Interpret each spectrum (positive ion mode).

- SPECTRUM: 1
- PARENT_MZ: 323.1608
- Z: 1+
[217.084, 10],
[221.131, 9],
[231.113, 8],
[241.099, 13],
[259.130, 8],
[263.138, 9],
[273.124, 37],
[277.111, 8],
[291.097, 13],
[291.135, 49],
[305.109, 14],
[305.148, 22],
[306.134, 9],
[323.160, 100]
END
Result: Tentative composition C16H23N2O5+. Confidence 0.81. Retention 4.0 min.
Annotated peaks: 231.113 C13H15N2O2+ loss of C3H8O3 | 259.130 C11H19N2O5+ loss of C5H4 | 273.124 C15H17N2O3+ loss of CH6O2 | 291.135 C15H19N2O4+ loss of CH4O | 306.134 C16H20NO5+ loss of NH3 | 323.160 C16H23N2O5+ (precursor)

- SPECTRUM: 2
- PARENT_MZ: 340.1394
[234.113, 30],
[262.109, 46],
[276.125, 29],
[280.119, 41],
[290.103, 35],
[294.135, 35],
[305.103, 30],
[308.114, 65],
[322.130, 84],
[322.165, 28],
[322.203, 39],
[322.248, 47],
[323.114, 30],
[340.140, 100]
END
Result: C16H22NO7+; most likely C16H21NO7 as [M+H]+. No structure assigned. Confidence 0.77. Retention 4.1 min.
Annotated peaks: 234.113 C13H16NO3+ | 262.109 C14H16NO4+ loss of C2H6O3 | 280.119 C14H18NO5+ loss of C2H4O2 | 290.103 C15H16NO5+ loss of CH6O2 | 294.135 C15H20NO5+ loss of CH2O2 | 305.103 C16H17O6+ loss of H2O + NH3 | 308.114 C15H18NO6+ loss of CH4O | 322.130 C16H20NO6+ loss of H2O | 323.114 C16H19O7+ loss of NH3 | 340.140 C16H22NO7+ (precursor)

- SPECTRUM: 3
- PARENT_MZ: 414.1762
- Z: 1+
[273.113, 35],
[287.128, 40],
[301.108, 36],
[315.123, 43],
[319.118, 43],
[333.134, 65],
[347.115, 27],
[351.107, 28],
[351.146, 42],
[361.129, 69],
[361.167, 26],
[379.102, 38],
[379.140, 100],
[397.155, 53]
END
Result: Ranked ion formulas (unconfirmed): C19H28NO9+ 0.51. The first would be C19H24O9 as [M+NH4]+. Under C19H28NO9+: peaks explained: 379.140 C19H23O8+, 361.129 C19H21O7+, 351.107 C17H19O8+, 347.115 C18H19O7+, 333.134 C18H21O6+, 319.118 C17H19O6+, 315.123 C18H19O5+, 301.108 C17H17O5+, 287.128 C17H19O4+, 273.113 C16H17O4+. Neutral losses: H2O + NH3 to 379.140. Retention 4.0 min.

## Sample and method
Source given for the study: environmental samples
Acquired on: Q Exactive
Extract: solid phase extraction (PPL), methanol
Material: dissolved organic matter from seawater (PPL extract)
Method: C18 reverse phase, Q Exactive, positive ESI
Study: Lab ETNP 2017 and 2018
MassIVE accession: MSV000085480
